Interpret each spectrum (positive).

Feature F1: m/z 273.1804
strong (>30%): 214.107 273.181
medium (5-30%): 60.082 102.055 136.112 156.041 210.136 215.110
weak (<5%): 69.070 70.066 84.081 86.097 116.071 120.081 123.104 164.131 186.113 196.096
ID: Best ion formula, uncertain: C13H25N2O4+. Estimated probability 0.64. Observed at 6.1 min. Collision energy 30.
Assigned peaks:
- 273.181 = precursor
- 214.107 = C10H16NO4+ (C3H9N lost)
- 210.136 = C11H18N2O2+•
- 196.096 = C10H14NO3+ (C3H11NO lost)
- 156.041 = C7H8O4+•
- 136.112 = C9H14N+ (C4H11NO4 lost)
- 120.081 = C8H10N+ (C5H15NO4 lost)
- 102.055 = C4H8NO2+ (C9H17NO2 lost)
- 60.082 = C3H10N+

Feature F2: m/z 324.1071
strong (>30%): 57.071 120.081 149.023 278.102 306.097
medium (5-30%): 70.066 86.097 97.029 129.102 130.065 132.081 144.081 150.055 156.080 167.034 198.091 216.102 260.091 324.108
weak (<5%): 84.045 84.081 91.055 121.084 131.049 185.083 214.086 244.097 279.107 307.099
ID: Best ion formula, uncertain: C15H18NO7+. Estimated probability 0.86. The spectrum may be mixed. Observed at 6.1 min. Collision energy 30.
Candidates, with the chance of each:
- O=C(O)C(Cc1ccccc1)NC(=O)C1OC(O)C(O)C(O)C1O as [M+H-H2O]+ (in silico), p=13%
- O=CC(O)C(O)C(O)C(O)C(=O)NC(Cc1ccccc1)C(=O)O as [M+H-H2O]+ (in silico), p=6%
- NC(Cc1ccccc1)C(=O)OC1C(=O)C(=O)OC1C(O)CO as [M+H]+, p=5%
- O=C(O)C(Cc1ccccc1)NCC(=O)C1OC(=O)C(O)C1O as [M+H]+, p=4%
- none of these, p=72%
Assigned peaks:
- 324.108 = precursor
- 306.097 = C15H16NO6+ (H2O lost)
- 278.102 = C14H16NO5+ (CH2O2 lost)
- 216.102 = C13H14NO2+ (C2H4O5 lost)
- 198.091 = C13H12NO+ (C2H6O6 lost)
- 167.034 = C8H7O4+ (C7H11NO3 lost)
- 156.080 = C11H10N+ (C4H8O7 lost)
- 150.055 = C8H8NO2+ (C7H10O5 lost)
- 149.023 = C8H5O3+ (C7H13NO4 lost)
- 144.081 = C10H10N+ (C5H8O7 lost)
- 132.081 = C9H10N+ (C6H8O7 lost)
- 131.049 = C9H7O+ (C6H11NO6 lost)
- 130.065 = C9H8N+ (C6H10O7 lost)
- 120.081 = C8H10N+
- 97.029 = C5H5O2+
- 86.097 = C5H12N+
- 70.066 = C4H8N+
- 57.071 = C4H9+

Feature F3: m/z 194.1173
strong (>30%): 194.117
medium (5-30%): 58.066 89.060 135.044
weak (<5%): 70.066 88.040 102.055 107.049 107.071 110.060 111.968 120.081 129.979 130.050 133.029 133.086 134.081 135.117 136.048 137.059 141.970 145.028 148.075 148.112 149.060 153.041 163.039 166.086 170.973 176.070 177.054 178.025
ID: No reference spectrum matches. No formula scored well. Precursor loses C3H9N to 135.044. By mass alone: 148.112 C10H14N+, 120.081 C8H10N+, 89.060 C4H9O2+. Often a marker: 89.060 (polyethylene glycol unit); isomers are possible. Observed at 6.1 min. Collision energy 30.

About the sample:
Source: Mus musculus
MS platform: Thermo Q Exactive Orbitrap
Method: positive mode
Material: kidney
Time: day 21 after surgery
Strain: C57BL/6
Treatment: unilateral ischemia-reperfusion (UIR)
Run details: surgery: UIR
Study: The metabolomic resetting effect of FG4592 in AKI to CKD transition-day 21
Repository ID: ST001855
